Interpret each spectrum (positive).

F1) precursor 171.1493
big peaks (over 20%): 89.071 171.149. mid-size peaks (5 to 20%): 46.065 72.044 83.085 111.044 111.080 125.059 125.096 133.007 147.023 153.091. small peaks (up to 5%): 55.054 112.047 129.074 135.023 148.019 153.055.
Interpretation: C9H19N2O+; most likely C9H18N2O as [M+H]+. No structure assigned. Estimated probability 0.85. RT = 1.1 min.
Peaks: 46.065: C2H8N+; 55.054: C4H7+; 72.044: C3H6NO+ (loss of C6H13N); 83.085: C6H11+ (loss of C3H8N2O); 89.071: C3H9N2O+ (loss of C6H10); 111.080: C7H11O+ (loss of C2H8N2); 125.096: C8H13O+ (loss of CH6N2); 171.149: precursor

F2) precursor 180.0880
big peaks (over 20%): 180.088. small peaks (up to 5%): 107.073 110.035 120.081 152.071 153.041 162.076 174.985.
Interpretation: C7H10N5O+; most likely C7H9N5O as [M+H]+. No structure assigned. RT = 1.1 min

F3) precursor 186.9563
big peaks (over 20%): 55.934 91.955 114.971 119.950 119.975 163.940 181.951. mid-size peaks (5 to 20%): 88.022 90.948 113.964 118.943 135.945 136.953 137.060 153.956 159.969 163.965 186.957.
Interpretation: Reads as inorganic or metal-containing ion. Estimated probability 0.80. RT = 1.1 min

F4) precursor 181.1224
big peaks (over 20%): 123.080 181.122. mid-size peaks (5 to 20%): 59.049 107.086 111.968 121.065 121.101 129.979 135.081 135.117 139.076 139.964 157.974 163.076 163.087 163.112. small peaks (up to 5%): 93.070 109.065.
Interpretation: C11H17O2+; most likely C11H16O2 as [M+H]+. No structure assigned. Estimated probability 0.80. RT = 1.1 min.
Peaks: 59.049: C3H7O+; 93.070: C7H9+ (loss of C4H8O2); 107.086: C8H11+ (loss of C3H6O2); 121.065: C8H9O+ (loss of C3H8O); 121.101: C9H13+ (loss of C2H4O2); 135.081: C9H11O+ (loss of C2H6O); 135.117: C10H15+ (loss of CH2O2); 139.076: C8H11O2+ (loss of C3H6); 163.112: C11H15O+ (loss of H2O); 181.122: precursor

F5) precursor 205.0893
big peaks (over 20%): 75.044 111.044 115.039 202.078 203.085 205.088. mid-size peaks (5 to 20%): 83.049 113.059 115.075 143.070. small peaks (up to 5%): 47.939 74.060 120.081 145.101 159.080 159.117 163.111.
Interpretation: Small ions: 143.070 C7H11O3+, 115.039 C5H7O3+, 113.059 C6H9O2+, 83.049 C5H7O+, 75.044 C3H7O2+. RT = 1.1 min

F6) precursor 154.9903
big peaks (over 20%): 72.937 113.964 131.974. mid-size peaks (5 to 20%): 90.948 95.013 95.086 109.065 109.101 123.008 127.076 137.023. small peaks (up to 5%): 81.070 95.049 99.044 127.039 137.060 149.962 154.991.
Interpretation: Likely iron adduct ion: FeC4H7N2O+. Estimated probability 0.92. RT = 1.1 min

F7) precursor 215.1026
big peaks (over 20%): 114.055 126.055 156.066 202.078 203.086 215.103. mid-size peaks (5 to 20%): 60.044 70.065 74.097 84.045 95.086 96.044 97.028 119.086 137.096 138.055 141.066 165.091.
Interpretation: Ion formula C9H15N2O4+; adduct and structure open. Another ion of the same compound would help confirm this. Estimated probability 0.97. RT = 1.1 min.
Peaks: 60.044: C2H6NO+; 70.065: C4H8N+; 74.097: C4H12N+; 84.045: C4H6NO+; 95.086: C7H11+; 96.044: C5H6NO+; 97.028: C5H5O2+; 114.055: C5H8NO2+; 126.055: C6H8NO2+ (loss of C3H7NO2); 138.055: C7H8NO2+ (loss of C2H7NO2); 141.066: C6H9N2O2+ (loss of C3H6O2); 156.066: C7H10NO3+ (loss of C2H5NO); 215.103: precursor

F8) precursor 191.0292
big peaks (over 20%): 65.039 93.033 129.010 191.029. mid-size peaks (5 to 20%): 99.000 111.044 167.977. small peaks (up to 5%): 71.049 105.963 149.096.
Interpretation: Ranked ion formulas (unconfirmed): C7H12O2PS+, score 0.15; C8H12ClOS+, score 0.09. Small ions: 65.039 C5H5+. RT = 1.1 min

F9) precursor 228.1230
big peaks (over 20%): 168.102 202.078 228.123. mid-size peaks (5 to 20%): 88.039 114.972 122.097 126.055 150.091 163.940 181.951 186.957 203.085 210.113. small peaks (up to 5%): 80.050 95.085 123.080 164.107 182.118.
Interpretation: C11H18NO4+; most likely C11H17NO4 as [M+H]+. No structure assigned. Estimated probability 0.74. RT = 1.2 min.
Peaks: 80.050: C5H6N+; 88.039: C3H6NO2+; 95.085: C7H11+; 122.097: C8H12N+; 126.055: C6H8NO2+; 150.091: C9H12NO+ (loss of C2H6O3); 164.107: C10H14NO+ (loss of CH2O2 + H2O); 168.102: C9H14NO2+ (loss of C2H4O2); 182.118: C10H16NO2+ (loss of CH2O2); 210.113: C11H16NO3+ (loss of H2O); 228.123: precursor

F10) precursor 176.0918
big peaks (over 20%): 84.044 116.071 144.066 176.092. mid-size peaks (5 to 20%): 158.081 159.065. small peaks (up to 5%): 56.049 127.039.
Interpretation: Tentatively dimethyl 2-aminopentanedioate, COC(=O)CCC(N)C(=O)OC (C7H13NO4, [M+H]+). Class: Carboxylic acids and derivatives. Estimated probability 0.70. RT = 1.2 min.
Ranked candidates for C7H13NO4 [M+H]+: dimethyl 2-aminopentanedioate, COC(=O)CCC(N)C(=O)OC 70%; something else 30%
Peaks: 56.049: C3H6N+; 84.044: C4H6NO+ (loss of C3H8O3); 116.071: C5H10NO2+ (loss of C2H4O2); 144.066: C6H10NO3+ (loss of CH4O); 158.081: C7H12NO3+ (loss of H2O); 159.065: C7H11O4+ (loss of NH3); 176.092: precursor

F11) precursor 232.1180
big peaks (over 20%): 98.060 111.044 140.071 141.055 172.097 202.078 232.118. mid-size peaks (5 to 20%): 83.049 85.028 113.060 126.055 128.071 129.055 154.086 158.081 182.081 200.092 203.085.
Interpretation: Ion formula C10H18NO5+; adduct and structure open. Estimated probability 1.00. RT = 1.2 min.
Peaks: 83.049: C5H7O+; 85.028: C4H5O2+; 98.060: C5H8NO+; 111.044: C6H7O2+; 113.060: C6H9O2+; 126.055: C6H8NO2+; 128.071: C6H10NO2+; 129.055: C6H9O3+; 140.071: C7H10NO2+ (loss of C3H8O3); 141.055: C7H9O3+ (loss of C3H9NO2); 154.086: C8H12NO2+ (loss of C2H6O3); 158.081: C7H12NO3+ (loss of C3H6O2); 172.097: C8H14NO3+ (loss of C2H4O2); 182.081: C9H12NO3+ (loss of CH6O2); 200.092: C9H14NO4+ (loss of CH4O); 232.118: precursor

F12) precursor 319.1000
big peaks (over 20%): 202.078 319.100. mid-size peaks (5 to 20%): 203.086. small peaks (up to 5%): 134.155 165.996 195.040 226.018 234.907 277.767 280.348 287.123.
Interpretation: Ranked ion formulas (unconfirmed): C17H19O4S+, score 0.33; C20H16ClN2+, score 0.11. RT = 1.2 min

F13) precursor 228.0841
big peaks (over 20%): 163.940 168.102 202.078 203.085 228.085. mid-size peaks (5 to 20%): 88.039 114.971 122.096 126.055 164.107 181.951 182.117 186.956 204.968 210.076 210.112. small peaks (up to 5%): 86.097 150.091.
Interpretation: Ion formula C8H15NNaO5+; adduct and structure open. Another ion of the same compound would help confirm this. RT = 1.2 min

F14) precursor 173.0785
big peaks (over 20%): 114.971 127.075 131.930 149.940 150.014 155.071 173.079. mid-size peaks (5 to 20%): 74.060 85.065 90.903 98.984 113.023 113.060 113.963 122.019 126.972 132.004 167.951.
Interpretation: Ion formula probably C6H14NaO4+. Much of the strong signal is not assigned to this ion. RT = 1.2 min

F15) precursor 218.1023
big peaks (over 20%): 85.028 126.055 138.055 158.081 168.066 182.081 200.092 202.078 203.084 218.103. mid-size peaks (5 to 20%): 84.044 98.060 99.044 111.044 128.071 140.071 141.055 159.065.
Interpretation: Ion formula C9H16NO5+; adduct and structure open. Estimated probability 1.00. RT = 1.2 min.
Ranked candidates: COC1C(O)C(CO)OC(O)C1NC(C)=O as [M+H-H2O]+ 13%; Methyl 2-acetamido-2-deoxy-glucopyranoside, COC1OC(CO)C(O)C(O)C1NC(C)=O as [M+H-H2O]+ 6%; COCC1OC(O)C(NC(C)=O)C(O)C1O as [M+H-H2O]+ 6%; COC1C(CO)OC(O)C(NC(C)=O)C1O as [M+H-H2O]+ 5%; COC1C2COC(O2)C(NC(C)=O)C1O as [M+H]+ 5%; something else 65%
Peaks: 84.044: C4H6NO+; 85.028: C4H5O2+; 98.060: C5H8NO+; 99.044: C5H7O2+; 111.044: C6H7O2+; 126.055: C6H8NO2+ (loss of C3H8O3); 128.071: C6H10NO2+ (loss of C3H6O3); 138.055: C7H8NO2+ (loss of C2H8O3); 140.071: C7H10NO2+ (loss of C2H6O3); 141.055: C7H9O3+ (loss of C2H7NO2); 158.081: C7H12NO3+ (loss of C2H4O2); 159.065: C7H11O4+ (loss of C2H5NO); 168.066: C8H10NO3+ (loss of CH6O2); 182.081: C9H12NO3+ (loss of 2 H2O); 200.092: C9H14NO4+ (loss of H2O); 218.103: precursor

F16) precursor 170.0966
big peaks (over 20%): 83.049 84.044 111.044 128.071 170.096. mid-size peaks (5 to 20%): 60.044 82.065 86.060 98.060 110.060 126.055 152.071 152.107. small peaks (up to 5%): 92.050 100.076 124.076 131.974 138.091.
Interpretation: Ion formula probably C12H12N+. Much of the strong signal is not assigned to this ion. RT = 1.3 min

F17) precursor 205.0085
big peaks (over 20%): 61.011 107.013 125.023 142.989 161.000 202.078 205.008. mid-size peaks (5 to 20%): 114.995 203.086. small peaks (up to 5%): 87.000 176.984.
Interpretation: Likely calcium adduct ion: CaC5H11NO3S+. Estimated probability 0.60. RT = 1.3 min

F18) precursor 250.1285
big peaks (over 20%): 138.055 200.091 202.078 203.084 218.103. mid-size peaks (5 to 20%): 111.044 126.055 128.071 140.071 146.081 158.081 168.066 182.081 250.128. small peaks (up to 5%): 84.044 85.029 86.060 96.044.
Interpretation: C10H20NO6+; most likely C10H19NO6 as [M+H]+. No structure assigned. RT = 1.3 min

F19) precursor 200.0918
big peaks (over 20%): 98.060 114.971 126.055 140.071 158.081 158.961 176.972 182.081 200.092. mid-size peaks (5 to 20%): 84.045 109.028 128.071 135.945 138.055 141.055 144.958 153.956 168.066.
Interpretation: Ion formula C9H14NO4+; adduct and structure open. RT = 1.3 min

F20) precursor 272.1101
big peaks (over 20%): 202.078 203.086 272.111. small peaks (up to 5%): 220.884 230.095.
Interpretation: Ion formula C10H19NNaO6+; adduct and structure open. Another ion of the same compound would help confirm this. Much of the strong signal is not assigned to this ion. RT = 1.3 min

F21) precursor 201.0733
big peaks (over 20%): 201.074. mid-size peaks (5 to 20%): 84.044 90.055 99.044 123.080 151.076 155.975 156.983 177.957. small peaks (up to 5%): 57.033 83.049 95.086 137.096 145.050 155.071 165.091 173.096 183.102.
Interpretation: Small ions: 145.050 C6H9O4+, 90.055 C3H8NO2+, 84.044 C4H6NO+, 57.033 C3H5O+. Possible markers: 84.044 (glutamate or glutamine fragment). RT = 1.3 min

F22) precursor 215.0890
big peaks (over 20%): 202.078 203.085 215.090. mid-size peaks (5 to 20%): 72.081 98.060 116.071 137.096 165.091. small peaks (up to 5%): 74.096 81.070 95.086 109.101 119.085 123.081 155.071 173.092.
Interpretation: Ion formula probably C8H16NaO5+. This spectrum alone may not be enough to confirm it. RT = 1.3 min

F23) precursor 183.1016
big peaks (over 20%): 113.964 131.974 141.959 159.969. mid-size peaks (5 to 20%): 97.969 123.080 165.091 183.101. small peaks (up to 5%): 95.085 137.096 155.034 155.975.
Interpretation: Reads as inorganic or metal-containing ion. This scan alone may not settle the call. Estimated probability 0.78. RT = 1.3 min

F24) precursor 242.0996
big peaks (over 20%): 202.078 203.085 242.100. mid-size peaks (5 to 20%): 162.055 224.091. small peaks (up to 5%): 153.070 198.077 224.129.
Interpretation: Ion formula C9H17NNaO5+; adduct and structure open. Another ion of the same compound would help confirm this. Much of the strong signal is not assigned to this ion. RT = 1.3 min

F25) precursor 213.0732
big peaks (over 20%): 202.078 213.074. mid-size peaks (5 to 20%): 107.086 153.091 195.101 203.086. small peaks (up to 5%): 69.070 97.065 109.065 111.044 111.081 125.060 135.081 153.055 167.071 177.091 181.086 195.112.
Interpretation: Ion formula probably C8H14NaO5+. This spectrum alone may not be enough to confirm it. RT = 1.4 min

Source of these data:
Listed for the study as a whole: Synechococcus, environmental samples
Mass spectrometer: Orbitrap Exploris 480
Sample: material: marine DOM extract only; method: Pos mode, MS2, Orbitrap Exploris 480, C18
Study: DOM Interlab Ring Trial LCMS - Lab 26
Keywords: LCMS, DOM, Algal, Interlab
